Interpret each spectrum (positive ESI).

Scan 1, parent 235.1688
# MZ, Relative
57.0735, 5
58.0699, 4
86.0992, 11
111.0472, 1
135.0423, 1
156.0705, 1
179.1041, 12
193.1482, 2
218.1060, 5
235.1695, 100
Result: Ion formula probably C15H23O2+. The call may need more than this one scan. Retention time: 3.2 min.

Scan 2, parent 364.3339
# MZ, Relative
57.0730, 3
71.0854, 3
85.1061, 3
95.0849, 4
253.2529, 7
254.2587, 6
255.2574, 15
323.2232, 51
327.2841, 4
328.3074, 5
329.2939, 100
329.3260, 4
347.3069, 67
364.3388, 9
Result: Ion formula probably C22H42N3O+. Another ion of the same compound would help confirm this. Estimated probability 0.57. Retention time: 3.2 min.
Peak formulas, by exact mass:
  347.3069 C22H39N2O+ (loss of NH3)
  329.2939 C22H37N2+ (loss of H2O + NH3)
  254.2587 C15H32N3+
  253.2529 C17H33O+

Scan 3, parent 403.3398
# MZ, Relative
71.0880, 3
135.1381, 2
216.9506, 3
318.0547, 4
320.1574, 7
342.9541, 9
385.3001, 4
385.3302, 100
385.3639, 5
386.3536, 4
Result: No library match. Tentative formulas, best first: C23H47O5+, score 0.89. If right, neutral C23H46O5, [M+H]+. Precursor loses H2O to 385.3302. Retention time: 3.5 min.

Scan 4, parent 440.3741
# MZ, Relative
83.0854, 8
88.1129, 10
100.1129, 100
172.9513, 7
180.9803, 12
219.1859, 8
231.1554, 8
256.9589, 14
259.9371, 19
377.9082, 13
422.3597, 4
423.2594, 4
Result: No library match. No confident formula. By mass alone: 100.1129 C6H14N+, 88.1129 C5H14N+, 83.0854 C6H11+. Retention time: 3.5 min.

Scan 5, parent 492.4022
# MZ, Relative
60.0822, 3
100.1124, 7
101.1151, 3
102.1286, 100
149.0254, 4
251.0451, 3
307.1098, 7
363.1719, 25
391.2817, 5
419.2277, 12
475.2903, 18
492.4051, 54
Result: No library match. Tentative formulas, best first: C30H54NO4+, score 0.17. By mass alone: 102.1286 C6H16N+, 100.1124 C6H14N+. Retention time: 3.5 min.

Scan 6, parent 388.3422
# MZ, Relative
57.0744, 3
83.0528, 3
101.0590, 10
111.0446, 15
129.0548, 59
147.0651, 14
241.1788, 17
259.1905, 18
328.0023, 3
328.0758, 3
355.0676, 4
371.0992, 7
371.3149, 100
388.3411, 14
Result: [M+NH4]+ of C22H42O4, probably Di(2-ethylhexyl) adipate, CCCCC(CC)COC(=O)CCCCC(=O)OCC(CC)CCCC. Class: Fatty Acyls. Estimated probability 0.84. Retention time: 3.6 min.
Peak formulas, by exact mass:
  388.3411 C22H46NO4+ (precursor)
  371.3149 C22H43O4+ (loss of NH3)
  259.1905 C14H27O4+
  147.0651 C6H11O4+
  129.0548 C6H9O3+
  111.0446 C6H7O2+
  101.0590 C5H9O2+
Possible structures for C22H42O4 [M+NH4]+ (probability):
  Di(2-ethylhexyl) adipate, CCCCC(CC)COC(=O)CCCCC(=O)OCC(CC)CCCC: 84%
  Dioctyl adipate, CCCCCCCCOC(=O)CCCCC(=O)OCCCCCCCC: 7%
  something else: 9%

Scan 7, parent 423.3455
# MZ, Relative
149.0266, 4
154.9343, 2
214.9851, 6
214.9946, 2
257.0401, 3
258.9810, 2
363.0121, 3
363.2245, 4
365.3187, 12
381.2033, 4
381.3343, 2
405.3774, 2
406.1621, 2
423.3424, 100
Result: Ion formula probably C24H48NaO4+. Another ion of the same compound would help confirm this. Retention time: 3.7 min.

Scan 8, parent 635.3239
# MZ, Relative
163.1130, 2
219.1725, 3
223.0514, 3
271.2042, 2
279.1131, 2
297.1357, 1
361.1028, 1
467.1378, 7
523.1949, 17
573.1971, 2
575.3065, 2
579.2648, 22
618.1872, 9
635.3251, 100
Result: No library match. No confident formula. Precursor loses C4H8 to 579.2648. By mass alone: 163.1130 C11H15O+. Retention time: 3.8 min.

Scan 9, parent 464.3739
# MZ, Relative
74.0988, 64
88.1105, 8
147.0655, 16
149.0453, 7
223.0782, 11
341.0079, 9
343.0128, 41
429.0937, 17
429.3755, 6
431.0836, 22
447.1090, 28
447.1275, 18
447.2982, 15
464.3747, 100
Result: Ion formula probably C28H50NO4+. A better scan would help confirm this. Some main peaks are unassigned, so the spectrum may be mixed. Retention time: 3.8 min.

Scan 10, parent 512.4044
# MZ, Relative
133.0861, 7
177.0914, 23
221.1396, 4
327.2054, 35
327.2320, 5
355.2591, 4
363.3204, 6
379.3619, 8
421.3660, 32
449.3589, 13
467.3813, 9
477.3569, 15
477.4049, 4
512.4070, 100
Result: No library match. Tentative formulas, best first: C28H54N3O5+, score 0.12. Retention time: 3.9 min.

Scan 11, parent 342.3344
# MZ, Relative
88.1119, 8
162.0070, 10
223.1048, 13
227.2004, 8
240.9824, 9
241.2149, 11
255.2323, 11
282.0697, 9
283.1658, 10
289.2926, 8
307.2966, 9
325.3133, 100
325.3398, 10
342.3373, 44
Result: Ion formula probably C21H44NO2+. Retention time: 4.1 min.

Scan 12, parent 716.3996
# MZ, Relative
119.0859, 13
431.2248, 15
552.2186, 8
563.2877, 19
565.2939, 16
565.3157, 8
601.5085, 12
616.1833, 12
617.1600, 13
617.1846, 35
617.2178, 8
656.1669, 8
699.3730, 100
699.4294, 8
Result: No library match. No confident formula. Precursor loses NH3 to 699.3730. By mass alone: 119.0859 C9H11+. Retention time: 4.3 min.

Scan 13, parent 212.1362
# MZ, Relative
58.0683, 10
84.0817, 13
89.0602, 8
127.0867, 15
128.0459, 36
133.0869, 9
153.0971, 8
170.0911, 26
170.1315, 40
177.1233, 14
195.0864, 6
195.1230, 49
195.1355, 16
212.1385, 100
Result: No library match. No confident formula. By mass alone: 89.0602 C4H9O2+, 84.0817 C5H10N+. Often a marker: 89.0602 (polyethylene glycol unit), 84.0817 (lysine or pipecolate immonium); isomers are possible. Retention time: 4.4 min.

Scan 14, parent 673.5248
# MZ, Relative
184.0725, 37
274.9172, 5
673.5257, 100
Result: Likely the lipid SM 32:2;O2 (C37H73N2O6P, [M+H]+). Another ion of the same compound would help confirm this. Estimated probability 0.82. Retention time: 4.5 min.
Peak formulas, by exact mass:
  673.5257 C37H74N2O6P+ (precursor)
  184.0725 C5H15NO4P+

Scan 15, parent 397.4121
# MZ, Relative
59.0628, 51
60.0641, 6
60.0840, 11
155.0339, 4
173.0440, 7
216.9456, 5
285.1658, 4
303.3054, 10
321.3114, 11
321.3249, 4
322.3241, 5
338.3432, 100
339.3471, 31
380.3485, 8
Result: C25H53N2O+; most likely C25H53N2O as [M]+. No structure assigned. Retention time: 4.6 min.

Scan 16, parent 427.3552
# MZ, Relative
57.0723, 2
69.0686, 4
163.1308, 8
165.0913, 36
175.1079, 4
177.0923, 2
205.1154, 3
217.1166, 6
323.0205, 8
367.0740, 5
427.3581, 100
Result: Ion formula probably C29H47O2+. Estimated probability 0.56. Retention time: 4.9 min.
Peak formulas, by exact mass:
  427.3581 C29H47O2+ (precursor)
  177.0923 C11H13O2+
  165.0913 C10H13O2+
Possible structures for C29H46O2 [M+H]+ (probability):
  CC(C)=CCCC(C)=CCCC(C)CCCC1(C)CCc2c(C)c(O)c(C)c(C)c2O1: 34%
  Cc1c(C)c2c(c(C)c1O)CCC(C)(CCCC(C)CC=CC(C)C=CCC(C)C)O2: 7%
  something else: 59%

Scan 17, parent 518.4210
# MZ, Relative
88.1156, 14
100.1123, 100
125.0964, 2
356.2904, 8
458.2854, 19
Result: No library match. Tentative formulas, best first: C32H56NO4+, score 0.22. By mass alone: 100.1123 C6H14N+. Retention time: 5.0 min.

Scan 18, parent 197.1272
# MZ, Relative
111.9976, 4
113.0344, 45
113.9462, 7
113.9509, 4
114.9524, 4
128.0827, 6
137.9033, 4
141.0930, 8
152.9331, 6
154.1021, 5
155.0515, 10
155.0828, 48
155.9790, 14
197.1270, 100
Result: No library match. Tentative formulas, best first: C10H17N2O2+, score 0.13. By mass alone: 113.0344 C4H5N2O2+. Retention time: 5.1 min.

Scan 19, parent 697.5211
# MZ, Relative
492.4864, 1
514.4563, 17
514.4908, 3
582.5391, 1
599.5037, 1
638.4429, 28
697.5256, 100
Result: Ion formula probably C37H75N2NaO6P+. Retention time: 5.1 min.

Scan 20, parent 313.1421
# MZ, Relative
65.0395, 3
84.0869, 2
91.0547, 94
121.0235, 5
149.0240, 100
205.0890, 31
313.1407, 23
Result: Likely Benzyl butyl phthalate, CCCCOC(=O)c1ccccc1C(=O)OCc1ccccc1 or a close isomer (C19H20O4, [M+H]+). Class: Benzene and substituted derivatives. Estimated probability 0.81. Retention time: 5.3 min.
Peak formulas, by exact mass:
  313.1407 C19H21O4+ (precursor)
  149.0240 C8H5O3+
  91.0547 C7H7+
Possible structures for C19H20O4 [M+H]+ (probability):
  Benzyl butyl phthalate, CCCCOC(=O)c1ccccc1C(=O)OCc1ccccc1: 45%
  something else: 55%

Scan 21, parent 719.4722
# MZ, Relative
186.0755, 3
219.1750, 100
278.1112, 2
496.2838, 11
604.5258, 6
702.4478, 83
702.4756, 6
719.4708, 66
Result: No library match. Tentative formulas, best first: C42H63N4O6+, score 0.20. Precursor loses NH3 to 702.4478. Retention time: 5.3 min.

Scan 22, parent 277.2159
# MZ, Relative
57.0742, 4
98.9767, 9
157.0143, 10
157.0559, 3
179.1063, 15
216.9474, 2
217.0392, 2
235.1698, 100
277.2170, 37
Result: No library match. Tentative formulas, best first: C18H29O2+, score 0.62. If C18H29O2+: main product ions: 235.1698 C15H23O2+, 179.1063 C11H15O2+. Precursor loses C3H6 to 235.1698. Retention time: 5.4 min.

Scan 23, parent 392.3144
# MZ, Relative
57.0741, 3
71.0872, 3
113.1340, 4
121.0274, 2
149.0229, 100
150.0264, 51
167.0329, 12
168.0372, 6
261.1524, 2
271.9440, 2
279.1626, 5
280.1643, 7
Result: Ion formula probably C24H42NO3+. The call may need more than this one scan. Estimated probability 0.69. Retention time: 5.4 min.
Peak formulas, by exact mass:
  149.0229 C8H5O3+

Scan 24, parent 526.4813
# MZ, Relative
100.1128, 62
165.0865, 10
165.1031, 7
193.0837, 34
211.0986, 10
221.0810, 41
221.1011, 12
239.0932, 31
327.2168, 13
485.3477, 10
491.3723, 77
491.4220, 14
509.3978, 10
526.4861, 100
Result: Ion formula probably C32H64NO4+. Retention time: 5.6 min.

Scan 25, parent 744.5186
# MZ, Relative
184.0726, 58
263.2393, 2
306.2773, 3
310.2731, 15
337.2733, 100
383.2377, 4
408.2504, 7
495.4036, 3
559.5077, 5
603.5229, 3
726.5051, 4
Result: Likely the lipid PS O-34:3 (C40H74NO9P, [M+H]+). Estimated probability 0.81. Retention time: 5.7 min.
Peak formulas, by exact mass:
  559.5077 C37H67O3+
  408.2504 C19H39NO6P+
  337.2733 C21H37O3+
  310.2731 C19H36NO2+
  184.0726 C5H15NO4P+

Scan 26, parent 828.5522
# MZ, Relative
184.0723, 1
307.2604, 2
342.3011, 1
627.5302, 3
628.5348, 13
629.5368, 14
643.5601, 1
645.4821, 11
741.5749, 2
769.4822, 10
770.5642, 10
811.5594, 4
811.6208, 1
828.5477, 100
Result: The ion is C46H80NNaO8P+. Class: Glycerophospholipids. Estimated probability 0.91. Retention time: 6.1 min.
Peak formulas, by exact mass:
  828.5477 C46H80NNaO8P+ (precursor)
  769.4822 C43H71NaO8P+ (loss of C3H9N)
  342.3011 C20H40NO3+
  307.2604 C18H36NaO2+

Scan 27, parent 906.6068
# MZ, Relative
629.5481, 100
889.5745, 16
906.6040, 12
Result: A weak lead: PI 38:3, C47H85O13P, [M+NH4]+. Estimated probability 0.50. Retention time: 6.2 min.
Peak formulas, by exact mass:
  906.6040 C47H89NO13P+ (precursor)
  629.5481 C41H73O4+

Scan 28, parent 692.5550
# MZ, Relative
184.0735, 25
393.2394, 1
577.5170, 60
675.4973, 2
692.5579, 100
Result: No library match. Tentative formulas, best first: C38H79NO7P+, score 0.49. Retention time: 6.3 min.

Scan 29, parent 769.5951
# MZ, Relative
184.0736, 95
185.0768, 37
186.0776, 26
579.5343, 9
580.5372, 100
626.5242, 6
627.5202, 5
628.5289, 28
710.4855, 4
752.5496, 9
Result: Ion formula probably C44H83NO7P+. The selected precursor is its M+1 isotope peak. Estimated probability 0.51. Retention time: 6.4 min.

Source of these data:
Study organism: Homo sapiens
Study: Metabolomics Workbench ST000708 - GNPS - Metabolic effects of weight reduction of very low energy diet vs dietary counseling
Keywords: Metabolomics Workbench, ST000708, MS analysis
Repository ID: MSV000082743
